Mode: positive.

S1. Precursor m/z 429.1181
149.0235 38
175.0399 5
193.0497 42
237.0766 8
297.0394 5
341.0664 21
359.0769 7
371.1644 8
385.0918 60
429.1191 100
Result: Likely formula C22H20O9 ([M+H]+, ion C22H21O9+). Confidence 0.82. RT 9.7 min.
Annotated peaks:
- 149.0235 C8H5O3+
- 175.0399 C10H7O3+
- 193.0497 C10H9O4+
- 237.0766 C12H13O5+
- 297.0394 C16H9O6+
- 341.0664 C18H13O7+ loss of C4H8O2
- 359.0769 C18H15O8+ loss of C4H6O
- 385.0918 C20H17O8+ loss of C2H4O
- 429.1191 C22H21O9+ precursor
Structure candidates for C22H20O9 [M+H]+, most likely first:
- O=C1OCCOCCOC(=O)c2cccc(c2)C(=O)OCCOC(=O)c2cccc1c2 (0.27)
- O=C1OCCOCCOC(=O)c2ccc(cc2)C(=O)OCCOC(=O)c2ccc1cc2 (0.27)
- not listed (0.46)

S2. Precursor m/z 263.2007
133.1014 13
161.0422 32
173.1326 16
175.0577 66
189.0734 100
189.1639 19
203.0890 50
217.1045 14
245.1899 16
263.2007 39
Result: Ion formula probably C17H27O2+. RT 9.8 min.

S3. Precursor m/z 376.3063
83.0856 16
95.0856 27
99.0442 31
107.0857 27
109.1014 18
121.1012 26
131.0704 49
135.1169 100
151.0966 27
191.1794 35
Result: Likely formula C20H38O5 ([M+NH4]+, ion C20H42NO5+). Confidence 0.87. RT 9.8 min.
Annotated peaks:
- 83.0856 C6H11+
- 95.0856 C7H11+
- 99.0442 C5H7O2+
- 107.0857 C8H11+
- 109.1014 C8H13+
- 121.1012 C9H13+
- 131.0704 C6H11O3+
- 135.1169 C10H15+
- 151.0966 C6H15O4+
- 191.1794 C14H23+

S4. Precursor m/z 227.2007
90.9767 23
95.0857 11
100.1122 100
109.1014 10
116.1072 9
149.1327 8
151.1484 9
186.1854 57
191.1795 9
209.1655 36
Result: Composition C14H27O2+; not identified further. This scan alone may not settle the call. Much of the strong signal is not assigned to this ion. RT 9.8 min.

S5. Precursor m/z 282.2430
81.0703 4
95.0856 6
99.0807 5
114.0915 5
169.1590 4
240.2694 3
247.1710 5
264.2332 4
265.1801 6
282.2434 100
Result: Ion formula probably C17H32NO2+. Confidence 0.89. RT 9.9 min.
Annotated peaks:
- 81.0703 C6H9+
- 95.0856 C7H11+
- 99.0807 C6H11O+
- 114.0915 C6H12NO+
- 169.1590 C11H21O+
- 264.2332 C17H30NO+ loss of H2O
- 282.2434 C17H32NO2+ precursor

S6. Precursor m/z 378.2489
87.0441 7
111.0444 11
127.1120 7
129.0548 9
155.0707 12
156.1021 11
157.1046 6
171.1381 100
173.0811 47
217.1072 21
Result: Tentatively 6-[2-(2-octanoyloxyethoxy)ethoxy]-6-oxohexanoic acid, CCCCCCCC(=O)OCCOCCOC(=O)CCCCC(=O)O (C18H32O7, [M+NH4]+). Confidence 0.59. RT 9.9 min.
Annotated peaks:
- 87.0441 C4H7O2+
- 111.0444 C6H7O2+
- 127.1120 C8H15O+
- 129.0548 C6H9O3+
- 155.0707 C8H11O3+
- 156.1021 C8H14NO2+
- 171.1381 C10H19O2+
- 173.0811 C8H13O4+
- 217.1072 C10H17O5+
Structure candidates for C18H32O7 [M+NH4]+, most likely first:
- 6-[2-(2-octanoyloxyethoxy)ethoxy]-6-oxohexanoic acid, CCCCCCCC(=O)OCCOCCOC(=O)CCCCC(=O)O (0.59)
- CCCCC(CC)C(=O)OCCOCCOC(=O)CCCCC(=O)O (0.04)
- not listed (0.37)

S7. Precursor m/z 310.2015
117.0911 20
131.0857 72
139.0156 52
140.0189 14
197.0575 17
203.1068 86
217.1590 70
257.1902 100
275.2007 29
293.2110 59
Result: Likely formula C17H24O4 ([M+NH4]+, ion C17H28NO4+). Much of the strong signal is not assigned to this ion. RT 9.9 min.

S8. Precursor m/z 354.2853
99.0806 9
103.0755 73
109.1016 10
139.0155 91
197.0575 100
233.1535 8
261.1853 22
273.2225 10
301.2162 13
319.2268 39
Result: Ion formula probably C17H40NO6+. This scan alone may not settle the call. RT 10.0 min.

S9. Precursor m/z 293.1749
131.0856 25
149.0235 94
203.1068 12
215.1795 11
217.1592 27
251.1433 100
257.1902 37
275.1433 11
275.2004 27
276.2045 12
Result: Likely formula C17H24O4 ([M+H]+, ion C17H25O4+). RT 10.0 min.

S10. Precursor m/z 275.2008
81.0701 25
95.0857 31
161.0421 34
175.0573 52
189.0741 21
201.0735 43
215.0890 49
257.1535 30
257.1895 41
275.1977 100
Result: Composition C18H27O2+; not identified further. Confidence 1.00. RT 10.0 min.
Annotated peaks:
- 81.0701 C6H9+
- 95.0857 C7H11+
- 257.1895 C18H25O+ loss of H2O
- 275.1977 C18H27O2+ precursor

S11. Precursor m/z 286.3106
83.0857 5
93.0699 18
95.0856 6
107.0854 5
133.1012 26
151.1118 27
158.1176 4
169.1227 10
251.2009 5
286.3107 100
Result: Likely formula C18H39NO ([M+H]+, ion C18H40NO+). RT 10.0 min.

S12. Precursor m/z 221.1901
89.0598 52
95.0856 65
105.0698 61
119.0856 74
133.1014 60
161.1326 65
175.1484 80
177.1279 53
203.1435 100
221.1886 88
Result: Composition C15H25O+; not identified further. Confidence 1.00. RT 10.0 min.
Annotated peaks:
- 95.0856 C7H11+
- 105.0698 C8H9+
- 119.0856 C9H11+
- 133.1014 C10H13+ loss of C5H12O
- 161.1326 C12H17+ loss of C3H8O
- 175.1484 C13H19+ loss of C2H6O
- 177.1279 C12H17O+ loss of C3H8
- 221.1886 C15H25O+ precursor

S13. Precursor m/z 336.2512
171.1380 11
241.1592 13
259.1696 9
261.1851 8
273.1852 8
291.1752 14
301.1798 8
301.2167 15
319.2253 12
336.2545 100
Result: Losses from the precursor: NH3 to 319.2253. By mass alone: 171.1380 C10H19O2+. No confident formula. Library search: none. RT 10.0 min.

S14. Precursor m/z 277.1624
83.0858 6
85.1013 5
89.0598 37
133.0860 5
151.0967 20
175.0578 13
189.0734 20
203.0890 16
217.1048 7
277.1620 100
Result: Ion formula probably C17H25OS+. This scan alone may not settle the call. Confidence 0.88. RT 10.1 min.
Annotated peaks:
- 83.0858 C6H11+
- 85.1013 C6H13+
- 175.0578 C11H11S+
- 189.0734 C12H13S+ loss of C5H12O
- 203.0890 C13H15S+ loss of C4H10O
- 217.1048 C14H17S+ loss of C3H8O
- 277.1620 C17H25OS+ precursor

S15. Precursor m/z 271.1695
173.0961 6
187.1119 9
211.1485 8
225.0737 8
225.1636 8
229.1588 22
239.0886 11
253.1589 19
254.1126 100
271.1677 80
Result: Losses from the precursor: H2O to 253.1589, C2H2O to 229.1588. No confident formula. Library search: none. RT 10.1 min.

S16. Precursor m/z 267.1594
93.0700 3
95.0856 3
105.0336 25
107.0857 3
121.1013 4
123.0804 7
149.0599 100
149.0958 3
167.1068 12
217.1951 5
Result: Tentatively 2-(2-butoxyethoxy)ethyl benzoate, CCCCOCCOCCOC(=O)c1ccccc1 (C15H22O4, [M+H]+). Confidence 0.68. RT 10.1 min.
Annotated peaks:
- 105.0336 C7H5O+
- 123.0804 C8H11O+
- 149.0599 C9H9O2+
- 167.1068 C10H15O2+
Structure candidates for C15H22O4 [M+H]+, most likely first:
- 2-(2-butoxyethoxy)ethyl benzoate, CCCCOCCOCCOC(=O)c1ccccc1 (0.68)
- not listed (0.32)

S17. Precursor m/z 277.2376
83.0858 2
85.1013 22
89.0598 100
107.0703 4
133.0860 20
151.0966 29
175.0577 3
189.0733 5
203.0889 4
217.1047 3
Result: Likely 2-[2-(2-nonoxyethoxy)ethoxy]ethanol, CCCCCCCCCOCCOCCOCCO (C15H32O4, [M+H]+). Confidence 0.74. RT 10.1 min.
Annotated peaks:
- 85.1013 C6H13+ (*CCCCCC)
- 107.0703 C4H11O3+ (*OCCOCCO)
- 151.0966 C6H15O4+ (*OCCOCCOCCO)
Structure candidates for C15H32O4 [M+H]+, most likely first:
- 2-[2-(2-nonoxyethoxy)ethoxy]ethanol, CCCCCCCCCOCCOCCOCCO (0.74)
- 2-[2-[2-(2-methyloctoxy)ethoxy]ethoxy]ethanol, CCCCCCC(C)COCCOCCOCCO (0.03)
- not listed (0.23)

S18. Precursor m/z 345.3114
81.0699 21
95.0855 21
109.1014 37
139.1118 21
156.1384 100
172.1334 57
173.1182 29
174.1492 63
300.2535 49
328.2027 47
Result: Ion formula probably C19H41N2O3+. Confidence 0.56. RT 10.1 min.
Annotated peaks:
- 81.0699 C6H9+
- 95.0855 C7H11+
- 109.1014 C8H13+
- 139.1118 C9H15O+
- 156.1384 C9H18NO+
- 172.1334 C9H18NO2+
- 173.1182 C9H17O3+
- 174.1492 C9H20NO2+
- 300.2535 C17H34NO3+ loss of C2H7N

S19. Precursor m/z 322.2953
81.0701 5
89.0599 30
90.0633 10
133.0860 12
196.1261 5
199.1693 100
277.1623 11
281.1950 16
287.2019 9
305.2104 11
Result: Ion formula probably C17H40NO4+. Much of the strong signal is not assigned to this ion. RT 10.1 min.

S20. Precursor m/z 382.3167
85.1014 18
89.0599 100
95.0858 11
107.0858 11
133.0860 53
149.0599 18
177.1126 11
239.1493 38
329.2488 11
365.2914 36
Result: Ion formula probably C19H44NO6+. This scan alone may not settle the call. Confidence 0.76. RT 10.1 min.
Annotated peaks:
- 85.1014 C6H13+
- 89.0599 C4H9O2+
- 95.0858 C7H11+
- 107.0858 C8H11+
- 133.0860 C6H13O3+
- 177.1126 C8H17O4+
- 239.1493 C10H23O6+
- 365.2914 C19H41O6+ loss of NH3
Structure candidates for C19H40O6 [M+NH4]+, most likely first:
- 3,6,9,12,15-Pentaoxatetracosan-1-ol, CCCCCCCCCOCCOCCOCCOCCOCCO (0.15)
- not listed (0.85)

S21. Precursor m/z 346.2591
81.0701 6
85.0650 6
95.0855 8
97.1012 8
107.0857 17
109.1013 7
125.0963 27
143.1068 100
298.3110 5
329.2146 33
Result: Likely formula C18H32O5 ([M+NH4]+, ion C18H36NO5+). Confidence 0.80. RT 10.1 min.
Annotated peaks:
- 81.0701 C6H9+
- 85.0650 C5H9O+
- 95.0855 C7H11+
- 97.1012 C7H13+
- 107.0857 C8H11+
- 109.1013 C8H13+
- 125.0963 C8H13O+
- 143.1068 C8H15O2+

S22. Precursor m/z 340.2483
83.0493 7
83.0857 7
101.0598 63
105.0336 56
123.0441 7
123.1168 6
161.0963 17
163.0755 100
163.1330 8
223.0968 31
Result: Likely formula C19H30O4 ([M+NH4]+, ion C19H34NO4+). Confidence 0.89. RT 10.2 min.
Annotated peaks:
- 83.0493 C5H7O+
- 83.0857 C6H11+
- 101.0598 C5H9O2+
- 105.0336 C7H5O+
- 123.0441 C7H7O2+
- 123.1168 C9H15+
- 161.0963 C11H13O+
- 163.0755 C10H11O2+
- 163.1330 C8H19O3+

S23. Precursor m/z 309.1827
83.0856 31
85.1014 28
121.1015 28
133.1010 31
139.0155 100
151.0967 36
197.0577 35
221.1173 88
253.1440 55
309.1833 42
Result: By mass alone: 151.0967 C6H15O4+, 133.1010 C10H13+, 121.1015 C9H13+, 85.1014 C6H13+, 83.0856 C6H11+. No confident formula. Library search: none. RT 10.2 min.

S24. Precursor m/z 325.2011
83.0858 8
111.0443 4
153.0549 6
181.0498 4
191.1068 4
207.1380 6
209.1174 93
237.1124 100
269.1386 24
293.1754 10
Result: Likely formula C18H28O5 ([M+H]+, ion C18H29O5+). Confidence 0.82. RT 10.2 min.
Annotated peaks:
- 83.0858 C6H11+
- 153.0549 C8H9O3+
- 181.0498 C9H9O4+
- 191.1068 C12H15O2+
- 207.1380 C13H19O2+
- 209.1174 C12H17O3+
- 237.1124 C13H17O4+ loss of C5H12O
- 269.1386 C14H21O5+ loss of C4H8
- 293.1754 C17H25O4+ loss of CH4O

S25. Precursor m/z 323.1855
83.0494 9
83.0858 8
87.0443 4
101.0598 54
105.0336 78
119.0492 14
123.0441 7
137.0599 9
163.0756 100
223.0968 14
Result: Likely formula C18H26O5 ([M+H]+, ion C18H27O5+). Confidence 0.77. RT 10.2 min.
Annotated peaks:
- 83.0494 C5H7O+
- 83.0858 C6H11+
- 101.0598 C5H9O2+
- 105.0336 C7H5O+
- 119.0492 C8H7O+
- 123.0441 C7H7O2+
- 137.0599 C8H9O2+
- 163.0756 C10H11O2+
- 223.0968 C12H15O4+

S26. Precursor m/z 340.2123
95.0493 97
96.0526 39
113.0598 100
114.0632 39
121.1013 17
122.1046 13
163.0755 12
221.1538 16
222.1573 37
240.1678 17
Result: Likely formula C18H26O5 ([M+NH4]+, ion C18H30NO5+). This scan alone may not settle the call. Confidence 0.90. RT 10.2 min.
Annotated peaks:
- 95.0493 C6H7O+
- 113.0598 C6H9O2+
- 121.1013 C9H13+
- 163.0755 C10H11O2+
- 221.1538 C14H21O2+

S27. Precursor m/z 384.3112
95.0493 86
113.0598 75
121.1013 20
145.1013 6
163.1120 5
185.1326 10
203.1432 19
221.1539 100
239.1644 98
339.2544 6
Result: Ion formula probably C22H42NO4+. The call may need more than this one scan. Confidence 0.61. RT 10.2 min.
Annotated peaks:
- 95.0493 C6H7O+
- 113.0598 C6H9O2+
- 121.1013 C9H13+
- 145.1013 C11H13+
- 163.1120 C11H15O+
- 185.1326 C14H17+
- 203.1432 C14H19O+
- 239.1644 C14H23O3+
- 339.2544 C20H35O4+ loss of C2H7N

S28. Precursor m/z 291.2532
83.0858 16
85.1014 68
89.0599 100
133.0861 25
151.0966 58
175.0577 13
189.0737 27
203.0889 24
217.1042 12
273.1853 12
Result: Ion formula probably C16H35O4+. This scan alone may not settle the call. Confidence 0.72. RT 10.2 min.
Annotated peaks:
- 83.0858 C6H11+
- 85.1014 C6H13+
- 151.0966 C6H15O4+

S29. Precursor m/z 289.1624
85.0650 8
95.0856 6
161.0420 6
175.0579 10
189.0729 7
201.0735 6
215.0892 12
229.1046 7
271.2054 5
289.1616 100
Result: By mass alone: 95.0856 C7H11+, 85.0650 C5H9O+. Formula candidates: C18H25OS+ (83% of fragment height); C12H26NaO6+ (77% of fragment height). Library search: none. RT 10.2 min.

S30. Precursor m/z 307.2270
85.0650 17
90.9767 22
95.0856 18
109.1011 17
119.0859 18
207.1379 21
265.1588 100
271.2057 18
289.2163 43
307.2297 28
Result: Composition C19H31O3+; not identified further. Confidence 1.00. RT 10.2 min.
Annotated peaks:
- 85.0650 C5H9O+
- 95.0856 C7H11+
- 109.1011 C8H13+
- 119.0859 C9H11+
- 207.1379 C13H19O2+
- 271.2057 C19H27O+ loss of 2 H2O
- 289.2163 C19H29O2+ loss of H2O
- 307.2297 C19H31O3+ precursor

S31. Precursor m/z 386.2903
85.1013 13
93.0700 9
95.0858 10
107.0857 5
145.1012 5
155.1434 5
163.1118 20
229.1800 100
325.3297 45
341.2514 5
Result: Ion formula probably C21H40NO5+. Confidence 0.89. RT 10.3 min.
Annotated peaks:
- 85.1013 C6H13+
- 93.0700 C7H9+
- 95.0858 C7H11+
- 107.0857 C8H11+
- 145.1012 C11H13+
- 155.1434 C10H19O+
- 163.1118 C11H15O+
- 229.1800 C13H25O3+

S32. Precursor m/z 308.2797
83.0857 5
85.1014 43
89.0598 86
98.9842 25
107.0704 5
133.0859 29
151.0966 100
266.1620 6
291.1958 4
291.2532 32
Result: [M+NH4]+ of C16H34O4; a weak lead is 2-[2-(2-decoxyethoxy)ethoxy]ethanol, CCCCCCCCCCOCCOCCOCCO or something close to it. Confidence 0.54. RT 10.3 min.
Annotated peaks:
- 83.0857 C6H11+
- 85.1014 C6H13+
- 107.0704 C4H11O3+
- 151.0966 C6H15O4+
- 291.2532 C16H35O4+ loss of NH3
Structure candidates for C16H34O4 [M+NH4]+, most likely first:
- 2-[2-(2-decoxyethoxy)ethoxy]ethanol, CCCCCCCCCCOCCOCCOCCO (0.54)
- 2-[2-[2-(8-methylnonoxy)ethoxy]ethoxy]ethanol, CC(C)CCCCCCCOCCOCCOCCO (0.11)
- not listed (0.35)

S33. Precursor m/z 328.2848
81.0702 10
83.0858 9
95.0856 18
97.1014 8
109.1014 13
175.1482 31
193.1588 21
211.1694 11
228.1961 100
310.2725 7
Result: Composition C19H38NO3+; not identified further. This scan alone may not settle the call. Confidence 0.94. RT 10.3 min.
Annotated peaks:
- 81.0702 C6H9+
- 83.0858 C6H11+
- 95.0856 C7H11+
- 97.1014 C7H13+
- 109.1014 C8H13+
- 175.1482 C13H19+
- 211.1694 C13H23O2+
- 228.1961 C13H26NO2+

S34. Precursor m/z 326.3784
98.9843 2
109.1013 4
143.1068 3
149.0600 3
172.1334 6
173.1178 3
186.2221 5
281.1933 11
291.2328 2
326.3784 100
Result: Ion formula probably C22H48N+. The call may need more than this one scan. RT 10.3 min.

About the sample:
Source given for the study: environmental samples
MS platform: Q Exactive
Setting: coral reef
Material: reef water dissolved organic matter
Data set: Moorea2021 Diel PearlJam Recharge
